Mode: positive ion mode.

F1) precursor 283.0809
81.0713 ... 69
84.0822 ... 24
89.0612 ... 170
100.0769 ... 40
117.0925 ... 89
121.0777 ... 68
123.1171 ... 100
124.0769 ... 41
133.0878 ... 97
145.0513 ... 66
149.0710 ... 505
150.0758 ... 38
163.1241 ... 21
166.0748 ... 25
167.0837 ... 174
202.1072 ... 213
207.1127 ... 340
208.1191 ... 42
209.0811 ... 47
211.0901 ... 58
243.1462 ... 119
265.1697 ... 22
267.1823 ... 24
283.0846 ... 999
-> Low-mass fragments fit 117.0925 C6H13O2+, 89.0612 C4H9O2+, 81.0713 C6H9+. Observed at 2.2 min.

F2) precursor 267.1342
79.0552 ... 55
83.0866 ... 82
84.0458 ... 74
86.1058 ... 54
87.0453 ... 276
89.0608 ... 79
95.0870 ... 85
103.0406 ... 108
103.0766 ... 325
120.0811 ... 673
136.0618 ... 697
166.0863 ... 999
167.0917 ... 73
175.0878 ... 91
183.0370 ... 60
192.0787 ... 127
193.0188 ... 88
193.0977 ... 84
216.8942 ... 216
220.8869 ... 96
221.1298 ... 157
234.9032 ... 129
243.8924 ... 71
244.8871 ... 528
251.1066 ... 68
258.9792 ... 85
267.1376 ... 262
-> Tentative composition C13H19N2O4+. Likely class: Carboxylic acids and derivatives. Observed at 1.0 min.
Peak assignments: 79.0552 C6H7+; 83.0866 C6H11+; 84.0458 C4H6NO+; 87.0453 C4H7O2+; 89.0608 C4H9O2+; 95.0870 C7H11+; 103.0406 C4H7O3+; 103.0766 C5H11O2+; 120.0811 C8H10N+; 136.0618 C4H10NO4+; 166.0863 C9H12NO2+; 175.0878 C10H11N2O+; 193.0977 C10H13N2O2+; 221.1298 C12H17N2O2+; 267.1376 C13H19N2O4+ precursor
Possible structures for C13H18N2O4 [M+H]+ (probability): H-Thr-Phe-OH, CC(O)C(N)C(=O)NC(Cc1ccccc1)C(=O)O: 20%; not listed: 80%

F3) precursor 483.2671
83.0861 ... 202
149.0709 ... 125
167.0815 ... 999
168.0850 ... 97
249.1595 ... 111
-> Ranked ion formulas (unconfirmed): C28H39N2O3S+ (94% of fragment height). Low-mass fragments fit 83.0861 C6H11+. Observed at 2.5 min.

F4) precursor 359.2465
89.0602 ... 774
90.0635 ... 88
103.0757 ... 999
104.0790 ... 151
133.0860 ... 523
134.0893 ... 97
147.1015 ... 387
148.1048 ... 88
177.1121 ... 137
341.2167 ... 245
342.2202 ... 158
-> Ion C15H36NO8+, likely [M+NH4]+ of C15H32O8; structure open. The selected precursor is its M+1 isotope peak. Observed at 2.3 min.

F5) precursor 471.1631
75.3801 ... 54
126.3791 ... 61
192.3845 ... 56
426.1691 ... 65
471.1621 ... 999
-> The ion is C20H32KO10+. This ion alone may not settle the call. Observed at 1.5 min.

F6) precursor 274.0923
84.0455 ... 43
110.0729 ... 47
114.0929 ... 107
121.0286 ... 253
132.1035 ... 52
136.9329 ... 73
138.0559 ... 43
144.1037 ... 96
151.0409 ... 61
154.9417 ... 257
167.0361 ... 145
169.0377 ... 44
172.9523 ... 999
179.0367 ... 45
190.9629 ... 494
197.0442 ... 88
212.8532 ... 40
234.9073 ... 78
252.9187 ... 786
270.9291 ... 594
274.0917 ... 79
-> Tentative composition C11H16NO7+. Some main peaks are unassigned, so the spectrum may be mixed. Observed at 0.4 min.

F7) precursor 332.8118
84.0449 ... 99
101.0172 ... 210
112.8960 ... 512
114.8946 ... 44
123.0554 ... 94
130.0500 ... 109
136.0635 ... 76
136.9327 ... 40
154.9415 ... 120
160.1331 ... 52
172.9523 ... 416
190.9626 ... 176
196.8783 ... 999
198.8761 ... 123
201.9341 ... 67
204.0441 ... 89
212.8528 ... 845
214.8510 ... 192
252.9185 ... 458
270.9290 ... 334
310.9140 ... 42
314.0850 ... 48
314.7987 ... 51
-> Likely inorganic or metal-containing ion. Observed at 0.4 min.

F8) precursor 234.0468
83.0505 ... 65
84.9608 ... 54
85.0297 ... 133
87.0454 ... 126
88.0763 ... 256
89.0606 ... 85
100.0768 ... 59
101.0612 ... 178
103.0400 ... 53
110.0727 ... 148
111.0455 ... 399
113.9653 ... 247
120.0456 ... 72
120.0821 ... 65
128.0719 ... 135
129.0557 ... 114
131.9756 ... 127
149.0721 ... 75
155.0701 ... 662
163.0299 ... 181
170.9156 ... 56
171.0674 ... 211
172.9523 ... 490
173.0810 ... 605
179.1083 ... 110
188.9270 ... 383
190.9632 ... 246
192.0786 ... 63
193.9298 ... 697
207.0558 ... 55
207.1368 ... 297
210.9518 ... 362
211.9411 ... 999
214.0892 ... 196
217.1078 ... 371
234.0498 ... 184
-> Not annotated. Observed at 0.6 min.

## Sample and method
Species: Homo sapiens
Mass spectrometer: Q Exactive
Preparation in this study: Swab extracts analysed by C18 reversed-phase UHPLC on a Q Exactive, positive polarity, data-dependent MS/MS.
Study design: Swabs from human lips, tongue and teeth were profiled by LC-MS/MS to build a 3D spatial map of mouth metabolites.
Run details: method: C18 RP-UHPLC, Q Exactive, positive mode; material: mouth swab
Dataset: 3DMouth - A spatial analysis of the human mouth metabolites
